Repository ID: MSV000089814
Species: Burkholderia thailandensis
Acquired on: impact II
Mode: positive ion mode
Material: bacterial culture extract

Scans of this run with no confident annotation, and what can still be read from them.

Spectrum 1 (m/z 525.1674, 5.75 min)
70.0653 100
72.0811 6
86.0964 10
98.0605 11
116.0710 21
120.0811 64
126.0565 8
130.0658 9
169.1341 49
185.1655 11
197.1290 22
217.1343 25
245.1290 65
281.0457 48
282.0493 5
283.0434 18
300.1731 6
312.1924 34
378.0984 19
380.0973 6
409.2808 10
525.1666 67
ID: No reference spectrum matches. No confident formula. Low-mass fragments fit 130.0658 C9H8N+, 126.0565 C6H8NO2+, 120.0811 C8H10N+, 116.0710 C5H10NO2+, 86.0964 C5H12N+, 72.0811 C4H10N+, 70.0653 C4H8N+.

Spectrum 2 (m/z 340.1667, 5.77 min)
70.0648 6 C4H8N+
86.0971 3 C5H12N+
107.0497 20 C7H7O+
116.0707 4 C5H10NO2+
136.0634 7
137.0697 5
149.1083 5 C9H13N2+
168.0536 7
177.1030 10 C10H13N2O+
206.1283 6 C11H16N3O+
218.0928 4 C11H12N3O2+
219.0994 4
233.1161 10
234.1240 71 C12H16N3O2+
235.1264 11
340.1662 100 precursor
ID: Ion C19H22N3O3+, likely [M+H]+ of C19H21N3O3; structure open. This scan alone may not settle the call.

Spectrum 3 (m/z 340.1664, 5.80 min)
70.0654 5 C4H8N+
107.0494 28 C7H7O+
116.0717 3 C5H10NO2+
136.0637 7
137.0704 5 C7H9N2O+
149.1074 9 C9H13N2+
168.0526 8
177.1025 19 C10H13N2O+
190.0970 3 C10H12N3O+
206.1286 6 C11H16N3O+
218.0929 3 C11H12N3O2+
219.1008 5
233.1160 12
234.1243 70 C12H16N3O2+
235.1276 13
340.1663 100 precursor
ID: Ion C19H22N3O3+, likely [M+H]+ of C19H21N3O3; structure open. This scan alone may not settle the call.

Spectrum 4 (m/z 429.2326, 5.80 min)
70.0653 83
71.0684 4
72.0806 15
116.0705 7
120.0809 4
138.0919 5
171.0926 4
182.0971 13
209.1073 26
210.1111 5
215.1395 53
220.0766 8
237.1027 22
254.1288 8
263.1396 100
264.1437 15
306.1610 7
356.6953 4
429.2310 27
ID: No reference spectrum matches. No confident formula. Low-mass fragments fit 116.0705 C5H10NO2+, 72.0806 C4H10N+, 70.0653 C4H8N+.

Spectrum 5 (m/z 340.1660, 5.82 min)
70.0652 5 C4H8N+
107.0496 22 C7H7O+
136.0638 8
137.0701 4
138.0801 4
147.0440 3 C9H7O2+
149.1076 13 C9H13N2+
168.0538 7
177.1031 29 C10H13N2O+
178.1069 5
206.1283 5 C11H16N3O+
218.0932 3 C11H12N3O2+
219.1016 4 C13H15O3+
233.1173 8 C14H17O3+
234.1245 69 C12H16N3O2+
235.1284 11
243.1137 6 C14H15N2O2+ (C5H7NO lost)
340.1660 100 precursor
ID: Ion C19H22N3O3+, likely [M+H]+ of C19H21N3O3; structure open. This scan alone may not settle the call.

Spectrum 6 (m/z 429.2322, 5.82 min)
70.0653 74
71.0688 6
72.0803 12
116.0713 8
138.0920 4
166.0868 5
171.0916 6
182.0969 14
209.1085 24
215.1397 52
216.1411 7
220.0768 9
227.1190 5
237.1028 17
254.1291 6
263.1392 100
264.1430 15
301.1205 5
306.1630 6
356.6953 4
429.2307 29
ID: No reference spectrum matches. No confident formula. Low-mass fragments fit 116.0713 C5H10NO2+, 72.0803 C4H10N+, 70.0653 C4H8N+.

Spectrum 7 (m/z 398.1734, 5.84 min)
70.0648 14 C4H8N+
86.0969 4 C5H12N+
116.0716 9 C5H10NO2+
158.0600 7 C10H8NO+
209.1097 5 C14H13N2+
227.1186 100 C14H15N2O+
228.1213 12
255.1129 23 C15H15N2O2+
283.1084 22 C16H15N2O3+
284.1123 6
398.1723 29 precursor
ID: Ion C21H24N3O5+, likely [M+H]+ of C21H23N3O5; structure open. This scan alone may not settle the call.
Structure candidates for C21H23N3O5 [M+H]+, most likely first: O=C(Cc1c[nH]c2ccccc12)C(=O)N1CCCC1C(=O)N1CCCC1C(=O)O (in silico) 15% | not listed 85%

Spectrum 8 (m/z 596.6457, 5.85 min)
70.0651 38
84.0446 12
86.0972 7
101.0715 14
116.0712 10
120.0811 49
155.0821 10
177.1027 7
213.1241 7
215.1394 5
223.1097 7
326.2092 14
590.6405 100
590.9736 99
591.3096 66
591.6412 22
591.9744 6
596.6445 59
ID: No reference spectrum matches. No confident formula. Low-mass fragments fit 120.0811 C8H10N+, 116.0712 C5H10NO2+, 101.0715 C4H9N2O+, 86.0972 C5H12N+, 84.0446 C4H6NO+, 70.0651 C4H8N+.
